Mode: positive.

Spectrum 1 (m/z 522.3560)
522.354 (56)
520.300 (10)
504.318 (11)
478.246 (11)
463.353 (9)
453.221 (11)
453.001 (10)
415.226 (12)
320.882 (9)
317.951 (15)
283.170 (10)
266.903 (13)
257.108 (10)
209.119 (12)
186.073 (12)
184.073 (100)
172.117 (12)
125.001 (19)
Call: Tentative composition C26H53NO7P+. Likely class: Glycerophospholipids. Estimated probability 0.57. RT = 9.2 min.
Peaks:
  m/z 125.001 C2H6O4P+
  m/z 283.170 C19H23O2+
  m/z 463.353 C25H52O5P+
  m/z 522.354 C26H53NO7P+ precursor

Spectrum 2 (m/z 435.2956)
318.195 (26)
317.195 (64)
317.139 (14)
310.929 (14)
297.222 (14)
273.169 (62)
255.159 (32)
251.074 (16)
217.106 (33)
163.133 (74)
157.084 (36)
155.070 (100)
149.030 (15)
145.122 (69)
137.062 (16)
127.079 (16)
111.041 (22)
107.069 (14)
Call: [M+H]+ of C22H42O8; probably Bis[2-(2-butoxyethoxy)ethyl] hexandioate, CCCCOCCOCCOC(=O)CCCCC(=O)OCCOCCOCCCC or a near isomer. Estimated probability 0.74. RT = 9.3 min.
Structure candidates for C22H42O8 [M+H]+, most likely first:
  Bis[2-(2-butoxyethoxy)ethyl] hexandioate, CCCCOCCOCCOC(=O)CCCCC(=O)OCCOCCOCCCC (43%)
  bis[2-(4-ethoxybutoxy)ethyl] hexanedioate, CCOCCCCOCCOC(=O)CCCCC(=O)OCCOCCCCOCC (4%)
  something else (53%)
Peaks:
  m/z 107.069 C4H11O3+
  m/z 145.122 C8H17O2+
  m/z 155.070 C8H11O3+
  m/z 163.133 C8H19O3+
  m/z 217.106 C10H17O5+
  m/z 251.074 C9H15O8+
  m/z 273.169 C14H25O5+
  m/z 317.195 C16H29O6+

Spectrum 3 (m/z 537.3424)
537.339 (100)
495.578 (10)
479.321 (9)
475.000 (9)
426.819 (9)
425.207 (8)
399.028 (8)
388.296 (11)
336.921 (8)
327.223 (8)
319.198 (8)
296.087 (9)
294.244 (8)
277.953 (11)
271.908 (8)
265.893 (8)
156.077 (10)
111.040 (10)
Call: Tentative composition C28H50NaO8+. A better scan would help confirm this. RT = 9.4 min

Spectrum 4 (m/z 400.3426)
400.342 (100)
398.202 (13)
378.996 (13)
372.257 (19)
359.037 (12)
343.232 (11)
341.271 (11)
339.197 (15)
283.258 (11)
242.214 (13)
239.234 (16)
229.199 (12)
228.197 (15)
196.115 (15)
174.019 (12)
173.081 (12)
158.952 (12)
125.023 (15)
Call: Tentative composition C23H46NO4+. Much of the strong signal is not assigned to this ion. RT = 9.6 min

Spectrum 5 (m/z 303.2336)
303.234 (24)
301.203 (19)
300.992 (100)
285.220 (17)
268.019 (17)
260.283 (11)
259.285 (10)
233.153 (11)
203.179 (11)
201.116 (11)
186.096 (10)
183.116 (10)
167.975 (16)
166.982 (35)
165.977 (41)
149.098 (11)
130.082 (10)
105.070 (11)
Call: Tentative composition C20H31O2+. Much of the strong signal is not assigned to this ion. RT = 9.7 min

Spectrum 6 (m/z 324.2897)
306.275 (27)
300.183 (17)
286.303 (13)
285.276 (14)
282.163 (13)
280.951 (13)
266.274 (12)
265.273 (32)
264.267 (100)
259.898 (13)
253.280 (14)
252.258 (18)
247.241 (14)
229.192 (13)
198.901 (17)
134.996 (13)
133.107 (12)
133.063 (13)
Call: Tentative composition C20H38NO2+. RT = 10.0 min

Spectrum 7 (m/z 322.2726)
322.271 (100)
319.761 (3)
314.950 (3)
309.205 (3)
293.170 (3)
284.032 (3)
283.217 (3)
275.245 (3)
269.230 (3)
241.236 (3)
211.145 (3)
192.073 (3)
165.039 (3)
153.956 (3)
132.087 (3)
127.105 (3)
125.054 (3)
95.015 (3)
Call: Tentative composition C20H36NO2+. A better scan would help confirm this. RT = 10.7 min

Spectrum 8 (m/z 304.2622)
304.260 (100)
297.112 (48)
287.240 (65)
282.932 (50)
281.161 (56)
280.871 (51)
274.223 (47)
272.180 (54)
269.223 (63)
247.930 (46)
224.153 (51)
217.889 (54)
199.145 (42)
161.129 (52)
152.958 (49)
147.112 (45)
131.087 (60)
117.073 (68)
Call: Composition C18H35NNaO+; not identified further. This ion alone may not settle the call. Much of the strong signal is not assigned to this ion. RT = 11.6 min

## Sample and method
Source given for the study: mixed oral bacterial isolates
Acquired on: maXis
Material: biofilm extract
Study: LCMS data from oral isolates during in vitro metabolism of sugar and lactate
Keywords: oral bacteria
Accession: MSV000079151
